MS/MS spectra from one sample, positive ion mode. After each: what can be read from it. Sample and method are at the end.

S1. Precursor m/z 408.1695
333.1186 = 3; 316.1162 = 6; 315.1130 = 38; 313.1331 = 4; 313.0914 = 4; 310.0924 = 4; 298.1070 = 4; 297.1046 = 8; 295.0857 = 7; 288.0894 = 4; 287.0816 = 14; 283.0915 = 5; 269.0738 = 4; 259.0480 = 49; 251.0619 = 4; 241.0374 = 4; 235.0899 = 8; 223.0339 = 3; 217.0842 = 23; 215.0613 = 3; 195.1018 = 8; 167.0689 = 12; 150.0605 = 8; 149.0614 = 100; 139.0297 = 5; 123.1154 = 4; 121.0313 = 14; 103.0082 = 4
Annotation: Unknown. tR 324 s.

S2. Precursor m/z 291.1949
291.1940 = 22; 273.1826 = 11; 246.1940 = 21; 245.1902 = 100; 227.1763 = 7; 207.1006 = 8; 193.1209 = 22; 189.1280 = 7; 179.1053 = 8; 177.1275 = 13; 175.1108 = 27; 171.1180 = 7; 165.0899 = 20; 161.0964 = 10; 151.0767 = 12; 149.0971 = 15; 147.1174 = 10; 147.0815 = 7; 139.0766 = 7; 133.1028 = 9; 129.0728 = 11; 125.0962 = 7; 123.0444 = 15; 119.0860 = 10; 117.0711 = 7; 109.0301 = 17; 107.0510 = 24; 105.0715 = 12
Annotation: Ion formula C18H27O3+; adduct and structure open. This scan alone may not settle the call. tR 327 s.

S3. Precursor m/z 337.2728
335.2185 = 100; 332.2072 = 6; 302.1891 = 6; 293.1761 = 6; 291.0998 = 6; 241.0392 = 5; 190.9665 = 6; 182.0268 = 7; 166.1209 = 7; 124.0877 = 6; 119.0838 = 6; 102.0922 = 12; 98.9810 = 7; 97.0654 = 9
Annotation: Ion formula probably C21H37O3+. This scan alone may not settle the call. Some main peaks are unassigned, so the spectrum may be mixed. tR 330 s.

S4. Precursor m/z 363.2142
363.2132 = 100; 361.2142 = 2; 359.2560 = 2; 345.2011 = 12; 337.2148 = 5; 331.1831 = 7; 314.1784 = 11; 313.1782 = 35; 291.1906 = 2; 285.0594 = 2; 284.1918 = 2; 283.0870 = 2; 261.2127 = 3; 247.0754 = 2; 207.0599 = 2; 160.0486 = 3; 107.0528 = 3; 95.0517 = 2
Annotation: Ion formula probably C19H32NaO5+. This scan alone may not settle the call. tR 333 s.

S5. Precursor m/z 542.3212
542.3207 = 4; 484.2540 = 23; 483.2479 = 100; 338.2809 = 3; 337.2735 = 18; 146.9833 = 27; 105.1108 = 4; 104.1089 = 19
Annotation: Ion C26H50NNaO7P+, likely [M+Na]+ of C26H50NO7P; structure open. Estimated probability 0.97. tR 349 s.
Assigned peaks: 146.9833 = C2H5NaO4P+ | 483.2479 = C23H41NaO7P+ loss of C3H9N | 542.3207 = C26H50NNaO7P+ precursor

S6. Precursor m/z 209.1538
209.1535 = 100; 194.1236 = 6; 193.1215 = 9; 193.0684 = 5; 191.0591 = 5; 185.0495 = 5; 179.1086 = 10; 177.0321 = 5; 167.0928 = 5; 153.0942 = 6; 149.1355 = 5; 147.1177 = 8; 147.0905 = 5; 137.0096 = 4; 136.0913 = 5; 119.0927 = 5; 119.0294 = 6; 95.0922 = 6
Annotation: Ion formula probably C13H21O2+. tR 359 s.

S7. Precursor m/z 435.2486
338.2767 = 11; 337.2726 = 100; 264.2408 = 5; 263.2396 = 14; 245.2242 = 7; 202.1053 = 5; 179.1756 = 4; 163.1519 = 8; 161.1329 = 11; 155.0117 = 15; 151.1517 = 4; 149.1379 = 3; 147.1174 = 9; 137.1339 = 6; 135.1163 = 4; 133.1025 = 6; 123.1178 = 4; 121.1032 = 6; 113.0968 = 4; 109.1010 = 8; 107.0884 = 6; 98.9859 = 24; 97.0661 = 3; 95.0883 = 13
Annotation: Probably LPA 18:2, C21H39O7P, as [M+H]+. This scan alone may not settle the call. Estimated probability 0.70. tR 361 s.
Assigned peaks: 109.1010 = C8H13+ | 133.1025 = C10H13+ | 135.1163 = C10H15+ | 137.1339 = C10H17+ | 147.1174 = C11H15+ | 155.0117 = C3H8O5P+ | 161.1329 = C12H17+ | 263.2396 = C18H31O+ | 337.2726 = C21H37O3+ loss of H3PO4

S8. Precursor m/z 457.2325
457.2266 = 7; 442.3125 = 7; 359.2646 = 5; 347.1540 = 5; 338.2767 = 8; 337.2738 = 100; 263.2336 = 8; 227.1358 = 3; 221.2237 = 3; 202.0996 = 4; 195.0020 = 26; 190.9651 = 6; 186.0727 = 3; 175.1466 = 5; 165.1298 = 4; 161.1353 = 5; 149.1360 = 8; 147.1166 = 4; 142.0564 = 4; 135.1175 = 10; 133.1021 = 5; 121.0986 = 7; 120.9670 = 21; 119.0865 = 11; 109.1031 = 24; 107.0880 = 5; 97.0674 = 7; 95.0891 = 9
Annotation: Probably LPA 18:2, C21H39O7P, as [M+Na]+. This scan alone may not settle the call. Estimated probability 0.70. tR 361 s.
Assigned peaks: 119.0865 = C9H11+ | 133.1021 = C10H13+ | 135.1175 = C10H15+ | 263.2336 = C16H32NaO+ | 337.2738 = C19H38NaO3+

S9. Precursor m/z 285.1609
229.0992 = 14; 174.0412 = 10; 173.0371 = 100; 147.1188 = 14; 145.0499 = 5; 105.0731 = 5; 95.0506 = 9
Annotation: Ion C15H26O3P+, likely [M+H]+ of C15H25O3P; structure open. This scan alone may not settle the call. Estimated probability 0.78. tR 366 s.
Assigned peaks: 173.0371 = C7H10O3P+ | 229.0992 = C11H18O3P+ loss of C4H8

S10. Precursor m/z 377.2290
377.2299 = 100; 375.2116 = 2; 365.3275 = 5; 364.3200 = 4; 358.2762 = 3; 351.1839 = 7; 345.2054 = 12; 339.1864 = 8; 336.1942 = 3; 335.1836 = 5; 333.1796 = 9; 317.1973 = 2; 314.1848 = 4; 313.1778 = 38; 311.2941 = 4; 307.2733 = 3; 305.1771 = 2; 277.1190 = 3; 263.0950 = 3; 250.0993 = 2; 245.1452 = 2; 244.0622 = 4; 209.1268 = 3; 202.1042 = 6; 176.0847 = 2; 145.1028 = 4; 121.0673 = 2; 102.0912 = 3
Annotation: Ion formula probably C20H34NaO5+. This scan alone may not settle the call. Estimated probability 0.81. tR 368 s.
Assigned peaks: 145.1028 = C11H13+ | 335.1836 = C17H28NaO5+ loss of C3H6 | 345.2054 = C19H30NaO4+ loss of CH4O | 377.2299 = C20H34NaO5+ precursor

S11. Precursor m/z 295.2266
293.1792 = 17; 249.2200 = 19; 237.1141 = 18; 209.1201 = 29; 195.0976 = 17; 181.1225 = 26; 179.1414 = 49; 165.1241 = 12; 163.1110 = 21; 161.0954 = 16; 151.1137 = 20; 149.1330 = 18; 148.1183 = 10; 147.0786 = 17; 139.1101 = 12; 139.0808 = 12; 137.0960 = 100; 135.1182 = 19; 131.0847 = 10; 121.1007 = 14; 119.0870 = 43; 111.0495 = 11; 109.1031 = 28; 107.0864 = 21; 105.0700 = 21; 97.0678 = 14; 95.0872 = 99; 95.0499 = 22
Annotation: Ion formula C18H31O3+; adduct and structure open. This scan alone may not settle the call. tR 373 s.

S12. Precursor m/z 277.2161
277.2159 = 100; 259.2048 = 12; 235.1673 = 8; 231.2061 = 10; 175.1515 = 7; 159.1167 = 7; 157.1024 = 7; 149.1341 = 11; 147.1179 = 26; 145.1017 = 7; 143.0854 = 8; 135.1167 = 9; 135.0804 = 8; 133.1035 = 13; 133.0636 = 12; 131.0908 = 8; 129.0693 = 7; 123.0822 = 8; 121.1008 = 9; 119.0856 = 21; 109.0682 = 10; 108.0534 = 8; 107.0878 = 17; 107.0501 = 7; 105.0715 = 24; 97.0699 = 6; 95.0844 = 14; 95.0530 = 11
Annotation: Ion formula C18H29O2+; adduct and structure open. This scan alone may not settle the call. tR 377 s.

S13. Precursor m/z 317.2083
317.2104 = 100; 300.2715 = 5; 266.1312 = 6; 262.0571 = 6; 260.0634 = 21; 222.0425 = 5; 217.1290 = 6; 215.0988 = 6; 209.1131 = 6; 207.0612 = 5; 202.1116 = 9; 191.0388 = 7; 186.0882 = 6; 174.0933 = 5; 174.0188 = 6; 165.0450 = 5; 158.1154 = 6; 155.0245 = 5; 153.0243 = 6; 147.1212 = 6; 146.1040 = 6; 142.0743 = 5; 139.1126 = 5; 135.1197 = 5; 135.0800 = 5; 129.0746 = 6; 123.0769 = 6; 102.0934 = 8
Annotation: Ion formula C18H30NaO3+; adduct and structure open. This ion alone may not settle the call. tR 379 s.

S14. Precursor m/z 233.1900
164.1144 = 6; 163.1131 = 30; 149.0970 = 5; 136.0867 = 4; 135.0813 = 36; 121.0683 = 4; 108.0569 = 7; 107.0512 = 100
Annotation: Ion formula probably C16H25O+. The call may need more than this one scan. Some main peaks are unassigned, so the spectrum may be mixed. tR 381 s.

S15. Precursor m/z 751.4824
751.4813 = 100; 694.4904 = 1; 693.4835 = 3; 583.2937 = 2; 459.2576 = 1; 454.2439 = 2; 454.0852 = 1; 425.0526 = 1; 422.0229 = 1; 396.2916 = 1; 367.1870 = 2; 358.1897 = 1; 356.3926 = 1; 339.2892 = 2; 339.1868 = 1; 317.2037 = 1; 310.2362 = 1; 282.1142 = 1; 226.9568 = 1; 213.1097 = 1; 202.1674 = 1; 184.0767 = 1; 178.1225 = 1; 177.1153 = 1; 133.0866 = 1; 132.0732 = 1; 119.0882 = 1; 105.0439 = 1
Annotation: Ion C36H72NaO14+, likely [M+Na]+ of C36H72O14; structure open. This scan alone may not settle the call. Estimated probability 0.72. tR 383 s.
Assigned peaks: 133.0866 = C6H13O3+ | 213.1097 = C9H18NaO4+ | 459.2576 = C21H40NaO9+ | 583.2937 = C24H48NaO14+ | 693.4835 = C36H69O12+ loss of H3NaO2 | 751.4813 = C36H72NaO14+ precursor
Candidates for C36H72O14 [M+Na]+, with the chance of each: 36% CCCCCCCCCCCCOCCOCCOCCOCCOCCOCCOCCOCCOCCOCCOCCOCC(=O)O | 64% none of these

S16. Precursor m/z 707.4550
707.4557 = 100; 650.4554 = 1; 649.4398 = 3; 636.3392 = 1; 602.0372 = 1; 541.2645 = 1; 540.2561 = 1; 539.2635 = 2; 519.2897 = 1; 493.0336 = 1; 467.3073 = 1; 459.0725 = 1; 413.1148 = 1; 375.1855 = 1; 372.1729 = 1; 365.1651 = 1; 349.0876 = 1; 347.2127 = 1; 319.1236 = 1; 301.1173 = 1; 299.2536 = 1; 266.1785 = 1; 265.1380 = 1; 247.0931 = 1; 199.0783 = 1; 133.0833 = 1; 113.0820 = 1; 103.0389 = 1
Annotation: Small ions: 113.0820 C4H9N4+, 103.0389 C4H7O3+. tR 385 s.

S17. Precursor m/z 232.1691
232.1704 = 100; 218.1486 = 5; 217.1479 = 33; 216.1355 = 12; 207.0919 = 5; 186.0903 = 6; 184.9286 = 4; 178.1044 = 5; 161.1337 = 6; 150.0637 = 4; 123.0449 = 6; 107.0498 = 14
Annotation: Ion formula probably C15H22NO+. Estimated probability 0.90. tR 396 s.
Assigned peaks: 107.0498 = C7H7O+ | 161.1337 = C12H17+ loss of C3H5NO | 217.1479 = C14H19NO+• | 232.1704 = C15H22NO+ precursor
Candidates for C15H21NO [M+H]+, with the chance of each: 11% 2,6-ditert-butylfuro[2,3-b]pyridine, CC(C)(C)c1ccc2cc(C(C)(C)C)oc2n1 | 89% none of these

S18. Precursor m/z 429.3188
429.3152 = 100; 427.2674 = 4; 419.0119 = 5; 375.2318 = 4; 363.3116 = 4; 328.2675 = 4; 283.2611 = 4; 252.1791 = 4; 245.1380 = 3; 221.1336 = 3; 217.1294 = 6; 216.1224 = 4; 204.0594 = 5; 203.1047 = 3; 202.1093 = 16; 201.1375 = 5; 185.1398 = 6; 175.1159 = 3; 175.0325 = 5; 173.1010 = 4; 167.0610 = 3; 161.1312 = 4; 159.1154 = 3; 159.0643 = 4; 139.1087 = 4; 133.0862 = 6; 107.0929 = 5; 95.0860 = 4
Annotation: Mass differences fit C6H10O4 to 283.2611. Small ions: 95.0860 C7H11+. tR 403 s.

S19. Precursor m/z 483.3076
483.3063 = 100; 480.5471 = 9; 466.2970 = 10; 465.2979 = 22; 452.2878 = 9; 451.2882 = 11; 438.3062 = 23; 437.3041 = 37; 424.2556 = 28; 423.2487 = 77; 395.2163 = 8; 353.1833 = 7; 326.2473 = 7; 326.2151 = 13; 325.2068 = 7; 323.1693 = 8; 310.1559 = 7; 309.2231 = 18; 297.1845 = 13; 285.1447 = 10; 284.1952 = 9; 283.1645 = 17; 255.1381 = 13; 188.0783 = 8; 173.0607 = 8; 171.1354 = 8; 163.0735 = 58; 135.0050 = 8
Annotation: Mass differences fit H2O to 465.2979, CH2O2 to 437.3041. tR 404 s.

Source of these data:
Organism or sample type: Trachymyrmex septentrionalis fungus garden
Acquired on: maXis
Study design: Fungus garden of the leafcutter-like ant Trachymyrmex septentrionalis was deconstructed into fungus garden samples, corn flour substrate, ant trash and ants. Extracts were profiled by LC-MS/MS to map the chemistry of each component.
Extract: dichloromethane:methanol 2:1
Material: fungus garden
Method: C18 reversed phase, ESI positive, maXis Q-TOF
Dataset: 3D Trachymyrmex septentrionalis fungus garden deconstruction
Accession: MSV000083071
